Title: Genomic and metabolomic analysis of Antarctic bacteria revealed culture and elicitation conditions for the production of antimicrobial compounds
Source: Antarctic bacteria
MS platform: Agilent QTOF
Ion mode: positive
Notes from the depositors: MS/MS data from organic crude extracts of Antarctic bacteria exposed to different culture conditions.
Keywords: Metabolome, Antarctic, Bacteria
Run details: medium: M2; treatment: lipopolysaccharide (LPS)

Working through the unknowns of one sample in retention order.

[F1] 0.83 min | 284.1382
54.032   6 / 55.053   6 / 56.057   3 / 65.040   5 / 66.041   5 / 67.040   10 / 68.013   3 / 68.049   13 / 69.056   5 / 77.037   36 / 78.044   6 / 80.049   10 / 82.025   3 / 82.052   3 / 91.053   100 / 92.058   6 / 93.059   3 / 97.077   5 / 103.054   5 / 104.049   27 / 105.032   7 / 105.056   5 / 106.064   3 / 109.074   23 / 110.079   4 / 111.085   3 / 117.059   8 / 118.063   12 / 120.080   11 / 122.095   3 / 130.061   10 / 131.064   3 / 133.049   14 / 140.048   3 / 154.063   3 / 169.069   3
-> C16H18N3O2+; most likely C16H17N3O2 as [M+H]+. No structure assigned.
Peaks:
  130.061 C4H8N3O2+
  120.080 C8H10N+
  109.074 C6H9N2+
  105.032 C7H5O+
  104.049 C7H6N+
  103.054 C8H7+
  97.077 C5H9N2+
  91.053 C7H7+
  80.049 C5H6N+
  77.037 C6H5+
  68.049 C4H6N+
  55.053 C4H7+

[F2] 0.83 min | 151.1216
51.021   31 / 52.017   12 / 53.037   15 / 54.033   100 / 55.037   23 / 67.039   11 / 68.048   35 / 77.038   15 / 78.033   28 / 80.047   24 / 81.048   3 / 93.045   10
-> C9H15N2+; most likely C9H14N2 as [M+H]+. No structure assigned.
Peaks:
  93.045 C5H5N2+ (loss of C4H10)
  78.033 C5H4N+ (loss of C4H11N)
  77.038 C6H5+ (loss of C3H10N2)
  68.048 C4H6N+ (loss of C5H9N)
  54.033 C3H4N+ (loss of C6H11N)
  53.037 C4H5+ (loss of C5H10N2)
  52.017 C3H2N+ (loss of C6H13N)

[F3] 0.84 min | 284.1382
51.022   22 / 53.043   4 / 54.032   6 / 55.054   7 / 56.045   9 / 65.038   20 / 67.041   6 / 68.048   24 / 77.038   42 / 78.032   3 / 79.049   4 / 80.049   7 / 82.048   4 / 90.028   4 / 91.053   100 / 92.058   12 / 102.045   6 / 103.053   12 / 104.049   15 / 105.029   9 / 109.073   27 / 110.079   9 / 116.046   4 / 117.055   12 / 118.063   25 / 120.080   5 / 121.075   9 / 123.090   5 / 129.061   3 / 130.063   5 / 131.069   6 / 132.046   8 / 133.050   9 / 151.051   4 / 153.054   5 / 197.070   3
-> C16H18N3O2+; most likely C16H17N3O2 as [M+H]+. No structure assigned.
Peaks:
  121.075 C7H9N2+
  120.080 C8H10N+
  116.046 C3H6N3O2+
  104.049 C7H6N+
  103.053 C8H7+
  91.053 C7H7+
  80.049 C5H6N+
  77.038 C6H5+
  68.048 C4H6N+
  65.038 C5H5+
  55.054 C4H7+
  51.022 C4H3+

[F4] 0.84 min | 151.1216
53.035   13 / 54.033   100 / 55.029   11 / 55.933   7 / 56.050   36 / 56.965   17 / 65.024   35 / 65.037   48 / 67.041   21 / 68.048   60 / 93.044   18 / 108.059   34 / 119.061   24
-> C9H15N2+; most likely C9H14N2 as [M+H]+. No structure assigned.
Structure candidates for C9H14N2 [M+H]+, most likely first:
  2-(dimethylamino)-2,3-dimethylpenta-3,4-dienenitrile, C=C=C(C)C(C)(C#N)N(C)C: 0.07
  N#CCCCCN1C=CCC1 (in silico): 0.04
  something else: 0.89
Peaks:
  93.044 C5H5N2+ (loss of C4H10)
  68.048 C4H6N+ (loss of C5H9N)
  65.037 C5H5+ (loss of C4H10N2)
  56.050 C3H6N+ (loss of C6H9N)
  55.029 C2H3N2+ (loss of C7H12)
  54.033 C3H4N+ (loss of C6H11N)

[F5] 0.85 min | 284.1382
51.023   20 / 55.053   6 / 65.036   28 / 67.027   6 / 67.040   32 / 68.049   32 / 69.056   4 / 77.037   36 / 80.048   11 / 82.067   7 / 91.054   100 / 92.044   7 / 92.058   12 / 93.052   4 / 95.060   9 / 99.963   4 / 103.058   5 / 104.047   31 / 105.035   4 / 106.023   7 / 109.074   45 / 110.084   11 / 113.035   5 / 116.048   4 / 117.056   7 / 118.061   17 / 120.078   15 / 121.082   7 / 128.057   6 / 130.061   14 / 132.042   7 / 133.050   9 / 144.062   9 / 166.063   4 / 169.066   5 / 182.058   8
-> C16H18N3O2+; most likely C16H17N3O2 as [M+H]+. No structure assigned.
Peaks:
  182.058 C12H8NO+
  169.066 C12H9O+
  130.061 C4H8N3O2+
  118.061 C3H8N3O2+
  116.048 C8H6N+
  113.035 C4H5N2O2+
  109.074 C6H9N2+
  95.060 C5H7N2+
  91.054 C7H7+
  80.048 C5H6N+
  77.037 C6H5+
  68.049 C4H6N+
  67.027 C3H3N2+
  55.053 C4H7+
  51.023 C4H3+

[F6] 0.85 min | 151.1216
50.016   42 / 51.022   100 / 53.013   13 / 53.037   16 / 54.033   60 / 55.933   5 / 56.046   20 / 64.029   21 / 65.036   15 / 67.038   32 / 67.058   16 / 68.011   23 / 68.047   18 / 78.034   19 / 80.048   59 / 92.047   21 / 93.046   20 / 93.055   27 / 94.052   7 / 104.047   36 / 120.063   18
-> Best ion formula, uncertain: C9H15N2+.
Peaks:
  93.046 C5H5N2+ (loss of C4H10)
  80.048 C5H6N+ (loss of C4H9N)
  78.034 C5H4N+ (loss of C4H11N)
  54.033 C3H4N+ (loss of C6H11N)
  53.037 C4H5+ (loss of C5H10N2)
  53.013 C2HN2+ (loss of C7H14)
  51.022 C4H3+

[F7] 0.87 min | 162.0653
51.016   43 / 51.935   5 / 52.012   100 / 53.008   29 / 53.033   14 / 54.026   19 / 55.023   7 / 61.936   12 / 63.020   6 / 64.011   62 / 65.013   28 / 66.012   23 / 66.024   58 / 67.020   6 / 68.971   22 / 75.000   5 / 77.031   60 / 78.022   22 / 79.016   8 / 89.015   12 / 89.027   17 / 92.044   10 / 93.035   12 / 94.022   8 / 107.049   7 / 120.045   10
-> Best ion formula, uncertain: C8H8N3O+. This scan alone may not settle the call. Some main peaks are unassigned, so the spectrum may be mixed.

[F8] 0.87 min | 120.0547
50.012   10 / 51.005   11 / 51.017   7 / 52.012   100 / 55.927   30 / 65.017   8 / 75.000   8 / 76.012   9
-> Best ion formula, uncertain: C6H6N3+. This scan alone may not settle the call. Some main peaks are unassigned, so the spectrum may be mixed.

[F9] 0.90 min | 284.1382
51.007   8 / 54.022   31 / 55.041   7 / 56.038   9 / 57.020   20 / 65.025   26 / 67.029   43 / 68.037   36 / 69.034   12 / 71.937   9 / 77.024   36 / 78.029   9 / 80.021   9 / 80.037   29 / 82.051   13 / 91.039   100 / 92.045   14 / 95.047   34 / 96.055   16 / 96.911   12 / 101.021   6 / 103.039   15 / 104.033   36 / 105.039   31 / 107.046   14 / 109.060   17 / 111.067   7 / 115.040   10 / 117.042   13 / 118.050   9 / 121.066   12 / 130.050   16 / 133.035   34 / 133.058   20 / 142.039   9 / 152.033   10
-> The ion is C16H18N3O2+. This scan alone may not settle the call.

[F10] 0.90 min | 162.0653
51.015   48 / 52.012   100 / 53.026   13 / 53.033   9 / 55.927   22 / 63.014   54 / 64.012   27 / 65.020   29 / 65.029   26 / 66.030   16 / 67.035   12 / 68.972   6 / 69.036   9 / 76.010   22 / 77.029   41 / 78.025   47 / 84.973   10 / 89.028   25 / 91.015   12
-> Best ion formula, uncertain: C8H8N3O+. This scan alone may not settle the call. Some main peaks are unassigned, so the spectrum may be mixed.

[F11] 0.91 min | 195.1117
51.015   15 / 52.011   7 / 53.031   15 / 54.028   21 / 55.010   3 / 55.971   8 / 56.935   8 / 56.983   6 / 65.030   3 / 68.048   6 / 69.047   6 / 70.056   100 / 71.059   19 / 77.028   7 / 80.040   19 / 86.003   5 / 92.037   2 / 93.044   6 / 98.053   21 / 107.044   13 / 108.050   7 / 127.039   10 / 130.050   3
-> Best ion formula, uncertain: C10H15N2O2+. This scan alone may not settle the call. Some main peaks are unassigned, so the spectrum may be mixed.

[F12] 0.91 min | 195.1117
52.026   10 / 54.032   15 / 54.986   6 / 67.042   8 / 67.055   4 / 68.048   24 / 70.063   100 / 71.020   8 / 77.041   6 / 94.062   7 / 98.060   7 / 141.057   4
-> Tentatively O=C1C2CCCN2C(=O)C2CCCN12 or a related isomer (C10H14N2O2, [M+H]+).
Structure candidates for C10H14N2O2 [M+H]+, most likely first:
  O=C1C2CCCN2C(=O)C2CCCN12: 0.70
  C=CCC1NC(=O)C2CCCN2C1=O: 0.05
  something else: 0.25
Peaks:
  98.060 C5H8NO+ (loss of C5H7NO)
  70.063 C4H8N+
  68.048 C4H6N+
  67.055 C5H7+

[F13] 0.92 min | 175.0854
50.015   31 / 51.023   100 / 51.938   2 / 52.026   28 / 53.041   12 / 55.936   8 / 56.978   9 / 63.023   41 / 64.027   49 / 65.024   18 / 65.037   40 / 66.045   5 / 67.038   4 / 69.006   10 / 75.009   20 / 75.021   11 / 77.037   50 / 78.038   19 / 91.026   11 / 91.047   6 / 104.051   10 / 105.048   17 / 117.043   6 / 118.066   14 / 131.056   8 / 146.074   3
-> Best ion formula, uncertain: C10H11N2O+.
Peaks:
  118.066 C8H8N+ (loss of C2H3NO)
  117.043 C7H5N2+ (loss of C3H6O)
  104.051 C7H6N+ (loss of C3H5NO)
  77.037 C6H5+ (loss of C4H6N2O)
  65.037 C5H5+
  63.023 C5H3+
  51.023 C4H3+

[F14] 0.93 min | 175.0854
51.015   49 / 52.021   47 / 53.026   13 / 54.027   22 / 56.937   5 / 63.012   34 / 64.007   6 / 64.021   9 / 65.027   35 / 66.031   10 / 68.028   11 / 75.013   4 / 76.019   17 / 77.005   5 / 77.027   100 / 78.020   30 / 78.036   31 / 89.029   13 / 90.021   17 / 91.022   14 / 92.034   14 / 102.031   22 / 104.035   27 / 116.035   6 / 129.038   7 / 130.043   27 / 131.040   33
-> Best ion formula, uncertain: C10H11N2O+. This scan alone may not settle the call. Some main peaks are unassigned, so the spectrum may be mixed.

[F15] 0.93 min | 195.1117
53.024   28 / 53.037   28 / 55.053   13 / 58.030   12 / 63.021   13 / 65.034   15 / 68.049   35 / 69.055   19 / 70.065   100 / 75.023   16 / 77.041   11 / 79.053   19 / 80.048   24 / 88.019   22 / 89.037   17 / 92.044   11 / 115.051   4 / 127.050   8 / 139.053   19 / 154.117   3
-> Best ion formula, uncertain: C10H15N2O2+.
Peaks:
  127.050 C5H7N2O2+ (loss of C5H8)
  115.051 C4H7N2O2+ (loss of C6H8)
  89.037 C7H5+
  80.048 C5H6N+
  79.053 C6H7+
  70.065 C4H8N+
  68.049 C4H6N+
  58.030 C2H4NO+
  55.053 C4H7+
  53.037 C4H5+

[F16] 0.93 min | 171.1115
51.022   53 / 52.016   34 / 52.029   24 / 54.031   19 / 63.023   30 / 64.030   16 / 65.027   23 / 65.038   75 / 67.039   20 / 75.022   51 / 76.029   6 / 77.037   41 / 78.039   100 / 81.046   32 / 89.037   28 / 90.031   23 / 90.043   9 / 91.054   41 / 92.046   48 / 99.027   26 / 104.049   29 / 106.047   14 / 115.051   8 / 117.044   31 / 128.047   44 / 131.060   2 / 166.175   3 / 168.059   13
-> Best ion formula, uncertain: C8H15N2O2+.
Peaks:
  115.051 C4H7N2O2+ (loss of C4H8)
  104.049 C7H6N+ (loss of CH9NO2)
  91.054 C7H7+ (loss of CH8N2O2)
  89.037 C7H5+ (loss of CH10N2O2)
  81.046 C4H5N2+ (loss of C4H10O2)
  77.037 C6H5+ (loss of C2H10N2O2)
  65.038 C5H5+
  63.023 C5H3+
  51.022 C4H3+
